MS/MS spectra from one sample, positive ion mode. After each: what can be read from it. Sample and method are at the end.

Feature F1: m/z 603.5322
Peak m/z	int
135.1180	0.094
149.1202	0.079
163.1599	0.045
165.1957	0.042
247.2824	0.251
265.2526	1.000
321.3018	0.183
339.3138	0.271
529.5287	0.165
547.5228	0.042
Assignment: Tentative composition C39H71O4+. Elutes at 28.0 min.
Assigned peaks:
- m/z 265.2526 C18H33O+

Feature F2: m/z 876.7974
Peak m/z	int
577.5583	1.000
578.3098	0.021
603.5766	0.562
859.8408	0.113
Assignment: Ion formula C55H106NO6+; adduct and structure open. A better scan would help confirm this. Elutes at 28.0 min.

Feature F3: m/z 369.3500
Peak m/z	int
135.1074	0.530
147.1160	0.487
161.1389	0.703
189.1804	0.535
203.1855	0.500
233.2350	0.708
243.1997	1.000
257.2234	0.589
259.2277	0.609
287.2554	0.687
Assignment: Tentative composition C27H45+. A better scan would help confirm this. Some main peaks are unassigned, so the spectrum may be mixed. Elutes at 28.0 min.

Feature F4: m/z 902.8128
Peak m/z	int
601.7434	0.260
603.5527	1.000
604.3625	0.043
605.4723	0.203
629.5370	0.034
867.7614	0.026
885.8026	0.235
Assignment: Tentative composition C57H108NO6+. Elutes at 28.0 min.
Assigned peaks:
- m/z 603.5527 C36H75O6+

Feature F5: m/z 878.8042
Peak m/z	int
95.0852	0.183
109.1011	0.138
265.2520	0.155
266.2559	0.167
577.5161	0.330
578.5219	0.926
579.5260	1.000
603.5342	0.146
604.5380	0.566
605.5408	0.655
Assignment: Ion formula C55H106NO6+; adduct and structure open. The selected precursor is its M+2 isotope peak. Elutes at 28.1 min.

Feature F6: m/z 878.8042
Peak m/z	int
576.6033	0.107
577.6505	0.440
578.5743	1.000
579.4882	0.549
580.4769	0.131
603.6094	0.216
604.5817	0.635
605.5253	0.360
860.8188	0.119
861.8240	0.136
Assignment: Tentative composition C55H106NO6+. The selected precursor is its M+2 isotope peak. Elutes at 28.1 min.

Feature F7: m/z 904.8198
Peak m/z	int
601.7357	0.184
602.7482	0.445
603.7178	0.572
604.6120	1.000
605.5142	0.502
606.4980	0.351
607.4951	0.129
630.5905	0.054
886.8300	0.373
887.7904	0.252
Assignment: Ion formula C57H108NO6+; adduct and structure open. The selected precursor is its M+2 isotope peak. Elutes at 28.1 min.

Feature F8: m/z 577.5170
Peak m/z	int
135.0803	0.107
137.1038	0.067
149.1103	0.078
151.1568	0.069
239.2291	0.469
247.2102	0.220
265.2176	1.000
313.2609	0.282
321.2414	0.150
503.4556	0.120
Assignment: Tentative composition C37H69O4+. A better scan would help confirm this. Elutes at 28.1 min.

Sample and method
Species: Homo sapiens
Method: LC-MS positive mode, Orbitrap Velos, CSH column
Extract: modified Folch chloroform/methanol
Material: plasma
Study: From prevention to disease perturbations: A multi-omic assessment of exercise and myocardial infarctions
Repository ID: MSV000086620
